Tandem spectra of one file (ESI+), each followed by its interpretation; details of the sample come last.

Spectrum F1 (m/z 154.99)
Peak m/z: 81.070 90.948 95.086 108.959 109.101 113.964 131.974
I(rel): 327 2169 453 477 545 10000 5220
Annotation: Probably not a sample metabolite as such: iron adduct ion, FeC4H7N2O+. Confidence 0.92. RT 4.8 min.

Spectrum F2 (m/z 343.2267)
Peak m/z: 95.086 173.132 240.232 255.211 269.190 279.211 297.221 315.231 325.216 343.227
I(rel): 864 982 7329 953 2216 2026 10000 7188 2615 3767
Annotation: By mass alone: 173.132 C13H17+, 95.086 C7H11+. No confident formula. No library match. RT 5.4 min.

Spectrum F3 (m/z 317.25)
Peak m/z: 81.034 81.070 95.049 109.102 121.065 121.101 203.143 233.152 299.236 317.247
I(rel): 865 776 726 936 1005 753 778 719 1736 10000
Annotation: By mass alone: 109.102 C8H13+, 95.049 C6H7O+, 81.070 C6H9+, 81.034 C5H5O+. No confident formula. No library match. RT 5.4 min.

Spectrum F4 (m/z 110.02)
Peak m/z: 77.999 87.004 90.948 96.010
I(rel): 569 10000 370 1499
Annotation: Probably not a sample metabolite as such: magnesium adduct ion, MgC2H4N3O+. Confidence 0.92. RT 5.2 min.

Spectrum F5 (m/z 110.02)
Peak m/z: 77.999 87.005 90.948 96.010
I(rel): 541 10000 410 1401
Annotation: Probably not a sample metabolite as such: magnesium adduct ion, MgC2H4N3O+. Confidence 0.92. RT 5.4 min.

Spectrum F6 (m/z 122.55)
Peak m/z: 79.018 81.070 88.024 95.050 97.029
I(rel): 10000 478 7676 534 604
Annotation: No confident formula. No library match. RT 4.4 min.

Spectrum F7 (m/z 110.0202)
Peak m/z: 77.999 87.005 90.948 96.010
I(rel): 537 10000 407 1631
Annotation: Probably not a sample metabolite as such: magnesium adduct ion, MgC2H4N3O+. Confidence 0.92. RT 4.3 min.

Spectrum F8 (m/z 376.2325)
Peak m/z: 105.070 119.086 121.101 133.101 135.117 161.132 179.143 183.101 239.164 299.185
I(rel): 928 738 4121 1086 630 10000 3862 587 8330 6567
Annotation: By mass alone: 161.132 C12H17+, 135.117 C10H15+, 133.101 C10H13+, 121.101 C9H13+, 119.086 C9H11+, 105.070 C8H9+. No confident formula. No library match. RT 5.4 min.

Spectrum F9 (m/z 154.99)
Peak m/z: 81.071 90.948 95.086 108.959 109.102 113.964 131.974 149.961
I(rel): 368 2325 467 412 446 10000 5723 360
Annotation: Probably not a sample metabolite as such: iron adduct ion, FeC4H7N2O+. Confidence 0.92. RT 5.3 min.

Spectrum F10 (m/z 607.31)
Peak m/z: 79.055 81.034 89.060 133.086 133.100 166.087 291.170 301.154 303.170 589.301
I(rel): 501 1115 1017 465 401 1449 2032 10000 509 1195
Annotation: By mass alone: 89.060 C4H9O2+, 81.034 C5H5O+, 79.055 C6H7+. No confident formula. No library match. RT 4.8 min.

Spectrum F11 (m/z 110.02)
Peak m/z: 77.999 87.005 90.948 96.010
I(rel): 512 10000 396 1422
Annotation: Probably not a sample metabolite as such: magnesium adduct ion, MgC2H4N3O+. Confidence 0.92. RT 4.5 min.

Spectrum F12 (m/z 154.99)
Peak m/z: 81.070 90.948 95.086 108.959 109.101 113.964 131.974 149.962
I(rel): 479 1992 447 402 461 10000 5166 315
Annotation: Probably not a sample metabolite as such: iron adduct ion, FeC4H7N2O+. Confidence 0.92. RT 4.6 min.

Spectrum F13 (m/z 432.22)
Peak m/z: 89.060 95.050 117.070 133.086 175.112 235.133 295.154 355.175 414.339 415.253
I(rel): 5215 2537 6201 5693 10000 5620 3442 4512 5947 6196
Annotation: By mass alone: 133.086 C6H13O3+, 117.070 C9H9+, 95.050 C6H7O+, 89.060 C4H9O2+. No confident formula. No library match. RT 4.9 min.

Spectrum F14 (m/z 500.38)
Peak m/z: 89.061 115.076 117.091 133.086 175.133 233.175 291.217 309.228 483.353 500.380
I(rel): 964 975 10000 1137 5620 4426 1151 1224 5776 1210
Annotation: By mass alone: 133.086 C6H13O3+, 117.091 C6H13O2+, 115.076 C6H11O2+. No confident formula. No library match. RT 5.1 min.

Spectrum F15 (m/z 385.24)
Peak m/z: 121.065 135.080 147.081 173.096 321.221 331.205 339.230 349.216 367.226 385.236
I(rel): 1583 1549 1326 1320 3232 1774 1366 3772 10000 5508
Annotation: By mass alone: 121.065 C8H9O+. No confident formula. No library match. RT 5.4 min.

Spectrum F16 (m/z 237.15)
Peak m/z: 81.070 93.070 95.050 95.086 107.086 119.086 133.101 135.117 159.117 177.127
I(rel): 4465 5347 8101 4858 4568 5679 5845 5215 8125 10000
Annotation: By mass alone: 159.117 C12H15+, 135.117 C10H15+, 133.101 C10H13+, 119.086 C9H11+, 107.086 C8H11+, 95.086 C7H11+, 95.050 C6H7O+, 93.070 C7H9+, 81.070 C6H9+. No confident formula. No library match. RT 5.4 min.

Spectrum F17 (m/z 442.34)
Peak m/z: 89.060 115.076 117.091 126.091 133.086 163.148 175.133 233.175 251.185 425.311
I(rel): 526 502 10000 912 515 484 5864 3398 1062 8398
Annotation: By mass alone: 126.091 C7H12NO+, 117.091 C6H13O2+, 115.076 C6H11O2+, 89.060 C4H9O2+. No confident formula. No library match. RT 4.7 min.

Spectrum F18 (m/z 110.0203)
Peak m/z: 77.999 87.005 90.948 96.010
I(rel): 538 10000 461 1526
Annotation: Probably not a sample metabolite as such: magnesium adduct ion, MgC2H4N3O+. Confidence 0.92. RT 5.0 min.

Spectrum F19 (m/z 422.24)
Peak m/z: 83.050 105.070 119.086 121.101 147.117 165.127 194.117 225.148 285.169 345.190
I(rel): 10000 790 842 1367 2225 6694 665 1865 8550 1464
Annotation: By mass alone: 165.127 C11H17O+, 147.117 C11H15+, 121.101 C9H13+, 119.086 C9H11+, 105.070 C8H9+, 83.050 C5H7O+. No confident formula. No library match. RT 4.8 min.

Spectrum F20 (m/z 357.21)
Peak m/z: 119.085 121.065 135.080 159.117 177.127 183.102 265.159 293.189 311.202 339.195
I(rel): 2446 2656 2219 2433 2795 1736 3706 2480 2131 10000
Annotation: By mass alone: 159.117 C12H15+, 135.080 C9H11O+, 121.065 C8H9O+, 119.085 C9H11+. No confident formula. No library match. RT 5.0 min.

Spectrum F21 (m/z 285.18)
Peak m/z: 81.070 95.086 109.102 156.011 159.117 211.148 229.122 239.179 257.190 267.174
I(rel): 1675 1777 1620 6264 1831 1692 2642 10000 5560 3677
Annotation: By mass alone: 109.102 C8H13+, 95.086 C7H11+, 81.070 C6H9+. No confident formula. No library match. RT 4.4 min.

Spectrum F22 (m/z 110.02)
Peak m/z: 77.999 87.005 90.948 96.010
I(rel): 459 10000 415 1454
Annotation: Probably not a sample metabolite as such: magnesium adduct ion, MgC2H4N3O+. Confidence 0.92. RT 4.7 min.

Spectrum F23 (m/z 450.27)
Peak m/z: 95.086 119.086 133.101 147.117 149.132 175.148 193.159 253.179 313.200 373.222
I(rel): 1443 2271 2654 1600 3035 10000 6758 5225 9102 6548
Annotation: By mass alone: 149.132 C11H17+, 147.117 C11H15+, 133.101 C10H13+, 119.086 C9H11+, 95.086 C7H11+. No confident formula. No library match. RT 5.3 min.

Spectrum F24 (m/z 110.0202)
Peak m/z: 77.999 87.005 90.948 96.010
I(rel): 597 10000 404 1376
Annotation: Probably not a sample metabolite as such: magnesium adduct ion, MgC2H4N3O+. Confidence 0.92. RT 5.3 min.

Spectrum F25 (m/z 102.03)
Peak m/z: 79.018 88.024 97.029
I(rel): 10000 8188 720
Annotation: No confident formula. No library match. RT 4.2 min.

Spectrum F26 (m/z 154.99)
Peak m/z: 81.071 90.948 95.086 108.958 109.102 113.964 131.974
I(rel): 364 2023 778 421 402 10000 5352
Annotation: Probably not a sample metabolite as such: iron adduct ion, FeC4H7N2O+. Confidence 0.92. RT 5.1 min.

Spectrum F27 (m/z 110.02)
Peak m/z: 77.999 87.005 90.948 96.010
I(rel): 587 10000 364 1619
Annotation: Probably not a sample metabolite as such: magnesium adduct ion, MgC2H4N3O+. Confidence 0.92. RT 4.8 min.

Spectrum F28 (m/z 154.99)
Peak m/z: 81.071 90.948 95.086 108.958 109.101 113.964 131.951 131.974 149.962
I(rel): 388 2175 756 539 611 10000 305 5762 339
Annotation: Probably not a sample metabolite as such: iron adduct ion, FeC4H7N2O+. Confidence 0.92. RT 4.7 min.

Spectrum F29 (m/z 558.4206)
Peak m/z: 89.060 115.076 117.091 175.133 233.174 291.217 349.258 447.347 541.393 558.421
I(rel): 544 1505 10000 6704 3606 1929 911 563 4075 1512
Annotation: By mass alone: 117.091 C6H13O2+, 115.076 C6H11O2+, 89.060 C4H9O2+. No confident formula. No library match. RT 5.4 min.

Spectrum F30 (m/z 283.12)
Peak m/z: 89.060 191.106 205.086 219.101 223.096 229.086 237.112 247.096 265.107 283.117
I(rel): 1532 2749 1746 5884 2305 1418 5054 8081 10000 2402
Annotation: Probably not a sample metabolite as such: calcium adduct ion, CaC13H23O4+. Confidence 0.63. RT 4.4 min.

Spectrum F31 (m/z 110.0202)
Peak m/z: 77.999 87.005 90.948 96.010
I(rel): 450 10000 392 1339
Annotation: Probably not a sample metabolite as such: magnesium adduct ion, MgC2H4N3O+. Confidence 0.92. RT 5.1 min.

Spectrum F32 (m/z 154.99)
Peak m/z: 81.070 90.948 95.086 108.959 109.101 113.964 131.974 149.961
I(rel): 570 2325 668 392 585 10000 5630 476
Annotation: Probably not a sample metabolite as such: iron adduct ion, FeC4H7N2O+. Confidence 0.92. RT 4.9 min.

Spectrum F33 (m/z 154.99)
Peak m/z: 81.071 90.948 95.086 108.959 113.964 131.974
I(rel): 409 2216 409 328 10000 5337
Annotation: Probably not a sample metabolite as such: iron adduct ion, FeC4H7N2O+. Confidence 0.92. RT 5.4 min.

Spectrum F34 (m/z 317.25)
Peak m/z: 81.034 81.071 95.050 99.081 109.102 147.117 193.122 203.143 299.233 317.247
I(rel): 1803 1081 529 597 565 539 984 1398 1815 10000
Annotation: By mass alone: 109.102 C8H13+, 99.081 C6H11O+, 95.050 C6H7O+, 81.071 C6H9+, 81.034 C5H5O+. No confident formula. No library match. RT 4.9 min.

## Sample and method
Organism: Homo sapiens
Mass spectrometer: Q Exactive
Run details: method: Q Exactive; material: feces
Dataset: AMG SeedGrant
Repository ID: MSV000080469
